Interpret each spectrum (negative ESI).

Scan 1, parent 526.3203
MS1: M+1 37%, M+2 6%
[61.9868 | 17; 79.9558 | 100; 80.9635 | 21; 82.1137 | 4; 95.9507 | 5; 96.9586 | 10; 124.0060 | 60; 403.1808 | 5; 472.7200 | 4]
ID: Tentative composition C28H48NO6S-. Some main peaks are unassigned, so the spectrum may be mixed. RT 4.8 min. Energy setting: 60.

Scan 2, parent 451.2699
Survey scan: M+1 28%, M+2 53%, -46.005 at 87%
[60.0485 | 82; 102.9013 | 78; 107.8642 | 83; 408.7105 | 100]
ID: Tentative composition C25H39O7-. Some main peaks are unassigned, so the spectrum may be mixed. RT 5.5 min. Energy setting: 60.

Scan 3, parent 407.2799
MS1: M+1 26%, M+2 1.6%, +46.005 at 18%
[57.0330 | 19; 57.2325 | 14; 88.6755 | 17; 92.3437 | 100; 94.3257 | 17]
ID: Tentative composition C24H39O5-. This ion alone may not settle the call. Some main peaks are unassigned, so the spectrum may be mixed. RT 5.4 min. Energy setting: 60.

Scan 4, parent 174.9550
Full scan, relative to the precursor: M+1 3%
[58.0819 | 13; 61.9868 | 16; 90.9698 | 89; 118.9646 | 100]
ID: Likely inorganic or metal-containing ion. RT 5.1 min. Energy setting: 60.

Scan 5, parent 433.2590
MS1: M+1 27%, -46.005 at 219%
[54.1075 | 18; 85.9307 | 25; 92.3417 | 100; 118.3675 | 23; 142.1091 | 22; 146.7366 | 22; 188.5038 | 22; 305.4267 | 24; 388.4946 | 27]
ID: Tentative composition C25H37O6-. This ion alone may not settle the call. Some main peaks are unassigned, so the spectrum may be mixed. RT 5.3 min. Energy setting: 60.

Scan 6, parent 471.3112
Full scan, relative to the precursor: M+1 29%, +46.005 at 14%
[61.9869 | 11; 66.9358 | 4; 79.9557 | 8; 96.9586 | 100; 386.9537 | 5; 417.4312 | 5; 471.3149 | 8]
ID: Tentative composition C29H43O5-. This ion alone may not settle the call. Some main peaks are unassigned, so the spectrum may be mixed. RT 5.2 min. Energy setting: 60.

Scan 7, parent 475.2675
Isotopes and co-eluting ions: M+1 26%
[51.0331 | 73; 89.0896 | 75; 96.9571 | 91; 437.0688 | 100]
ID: Ion formula C25H40NaO7-; adduct and structure open. This ion alone may not settle the call. Some main peaks are unassigned, so the spectrum may be mixed. RT 5.0 min. Energy setting: 60.

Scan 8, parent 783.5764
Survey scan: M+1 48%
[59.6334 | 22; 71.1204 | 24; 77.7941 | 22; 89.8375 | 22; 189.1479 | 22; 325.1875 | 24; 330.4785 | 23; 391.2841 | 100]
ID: Tentative composition C48H79O8-. A better scan would help confirm this. RT 5.5 min. Energy setting: 60.

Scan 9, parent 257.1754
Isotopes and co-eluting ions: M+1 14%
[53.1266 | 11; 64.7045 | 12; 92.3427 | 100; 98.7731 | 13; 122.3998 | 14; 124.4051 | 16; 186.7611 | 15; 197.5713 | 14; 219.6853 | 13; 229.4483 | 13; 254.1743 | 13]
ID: Tentative composition C14H25O4-. A better scan would help confirm this. Some main peaks are unassigned, so the spectrum may be mixed. RT 5.7 min. Energy setting: 60.

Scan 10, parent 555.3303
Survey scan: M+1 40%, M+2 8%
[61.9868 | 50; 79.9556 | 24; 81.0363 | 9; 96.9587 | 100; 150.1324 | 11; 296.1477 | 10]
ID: Tentative composition C31H48NaO7-. This ion alone may not settle the call. Some main peaks are unassigned, so the spectrum may be mixed. RT 5.4 min. Energy setting: 60.

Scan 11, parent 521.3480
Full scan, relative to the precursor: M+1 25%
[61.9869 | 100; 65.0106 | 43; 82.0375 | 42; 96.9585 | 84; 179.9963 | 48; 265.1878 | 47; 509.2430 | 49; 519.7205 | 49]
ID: Tentative composition C30H49O7-. This ion alone may not settle the call. Some main peaks are unassigned, so the spectrum may be mixed. RT 4.9 min. Energy setting: 60.

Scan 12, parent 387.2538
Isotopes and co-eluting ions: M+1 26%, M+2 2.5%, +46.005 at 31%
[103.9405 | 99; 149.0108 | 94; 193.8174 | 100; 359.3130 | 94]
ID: Tentative composition C24H35O4-. Some main peaks are unassigned, so the spectrum may be mixed. RT 5.2 min. Energy setting: 60.

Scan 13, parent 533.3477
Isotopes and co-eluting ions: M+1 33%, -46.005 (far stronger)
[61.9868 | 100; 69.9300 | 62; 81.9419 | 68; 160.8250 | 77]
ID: Tentative composition C31H49O7-. Some main peaks are unassigned, so the spectrum may be mixed. RT 5.4 min. Energy setting: 60.

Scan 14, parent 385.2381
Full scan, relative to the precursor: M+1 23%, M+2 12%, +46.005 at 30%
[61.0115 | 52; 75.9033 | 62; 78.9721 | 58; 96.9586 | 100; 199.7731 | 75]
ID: Tentative composition C24H33O4-. A better scan would help confirm this. Some main peaks are unassigned, so the spectrum may be mixed. RT 5.1 min. Energy setting: 60.

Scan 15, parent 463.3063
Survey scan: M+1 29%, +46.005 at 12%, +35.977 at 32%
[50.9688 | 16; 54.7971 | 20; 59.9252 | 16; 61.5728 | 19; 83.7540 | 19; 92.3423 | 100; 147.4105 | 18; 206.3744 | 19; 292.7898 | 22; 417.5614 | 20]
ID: Tentative composition C27H43O6-. Some main peaks are unassigned, so the spectrum may be mixed. RT 5.6 min. Energy setting: 60.

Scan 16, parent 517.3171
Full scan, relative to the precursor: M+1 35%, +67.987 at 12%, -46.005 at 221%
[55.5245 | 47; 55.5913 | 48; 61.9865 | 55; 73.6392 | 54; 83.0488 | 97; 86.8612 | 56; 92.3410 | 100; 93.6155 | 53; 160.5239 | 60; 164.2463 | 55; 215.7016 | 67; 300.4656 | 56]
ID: Tentative composition C30H45O7-. A better scan would help confirm this. Some main peaks are unassigned, so the spectrum may be mixed. RT 5.0 min. Energy setting: 60.

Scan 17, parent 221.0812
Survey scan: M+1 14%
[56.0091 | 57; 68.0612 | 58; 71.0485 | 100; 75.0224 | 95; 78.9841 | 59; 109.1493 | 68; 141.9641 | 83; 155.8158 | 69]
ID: Ion formula C12H13O4-; adduct and structure open. A better scan would help confirm this. Some main peaks are unassigned, so the spectrum may be mixed. RT 5.3 min. Energy setting: 60.

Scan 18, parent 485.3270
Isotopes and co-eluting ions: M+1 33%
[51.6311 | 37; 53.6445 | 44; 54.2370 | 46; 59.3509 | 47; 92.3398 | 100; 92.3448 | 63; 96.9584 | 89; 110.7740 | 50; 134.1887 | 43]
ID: Tentative composition C30H45O5-. This ion alone may not settle the call. Some main peaks are unassigned, so the spectrum may be mixed. RT 5.1 min. Energy setting: 60.

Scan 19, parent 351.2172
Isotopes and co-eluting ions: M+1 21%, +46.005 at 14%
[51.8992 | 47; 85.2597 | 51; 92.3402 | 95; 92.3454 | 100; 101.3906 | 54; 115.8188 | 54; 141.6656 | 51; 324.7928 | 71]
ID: Tentative composition C20H31O5-. A better scan would help confirm this. Some main peaks are unassigned, so the spectrum may be mixed. RT 5.0 min. Energy setting: 60.

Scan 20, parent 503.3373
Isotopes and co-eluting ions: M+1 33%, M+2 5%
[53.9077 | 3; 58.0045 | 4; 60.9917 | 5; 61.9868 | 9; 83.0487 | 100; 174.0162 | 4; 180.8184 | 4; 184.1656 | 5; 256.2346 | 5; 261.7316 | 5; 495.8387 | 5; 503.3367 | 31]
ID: Tentative composition C30H47O6-. A better scan would help confirm this. Some main peaks are unassigned, so the spectrum may be mixed. RT 5.1 min. Energy setting: 60.

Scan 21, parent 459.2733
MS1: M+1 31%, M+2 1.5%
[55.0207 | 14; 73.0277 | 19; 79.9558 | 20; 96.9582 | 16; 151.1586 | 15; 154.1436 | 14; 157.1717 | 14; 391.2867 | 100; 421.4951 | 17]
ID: Ion formula C25H40NaO6-; adduct and structure open. This ion alone may not settle the call. RT 5.7 min. Energy setting: 60.

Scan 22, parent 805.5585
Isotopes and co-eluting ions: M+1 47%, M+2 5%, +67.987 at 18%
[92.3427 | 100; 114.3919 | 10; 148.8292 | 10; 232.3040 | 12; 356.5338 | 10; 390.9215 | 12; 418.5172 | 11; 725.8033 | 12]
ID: Tentative composition C48H78NaO8-. This ion alone may not settle the call. Some main peaks are unassigned, so the spectrum may be mixed. RT 5.7 min. Energy setting: 60.

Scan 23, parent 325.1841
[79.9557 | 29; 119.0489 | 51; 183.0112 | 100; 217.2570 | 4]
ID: Ion formula C18H29O3S-; adduct and structure open. A better scan would help confirm this. RT 5.7 min. Energy setting: 60.

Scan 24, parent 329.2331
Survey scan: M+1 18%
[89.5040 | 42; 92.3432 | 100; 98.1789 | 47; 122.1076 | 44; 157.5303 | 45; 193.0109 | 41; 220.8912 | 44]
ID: Tentative composition C18H33O5-. Some main peaks are unassigned, so the spectrum may be mixed. RT 5.6 min. Energy setting: 60.

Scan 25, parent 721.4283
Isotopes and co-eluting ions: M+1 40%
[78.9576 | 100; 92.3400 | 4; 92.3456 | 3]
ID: Tentative composition C36H66O12P-. A better scan would help confirm this. RT 5.7 min. Energy setting: 60.

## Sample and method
Source: Rattus norvegicus
Mass spectrometer: Thermo Q Exactive Orbitrap
Material: feces
Dose: 100 mg/kg body weight
Time: 2 weeks
Health: CCl4-induced liver fibrosis
Run details: treatment: 40% CCl4 + corn oil(Two times each week); chromatography: Reversed phase; ACQUITY UPLC HSS T3 (100 x 2.1mm, 1.8um)
Study: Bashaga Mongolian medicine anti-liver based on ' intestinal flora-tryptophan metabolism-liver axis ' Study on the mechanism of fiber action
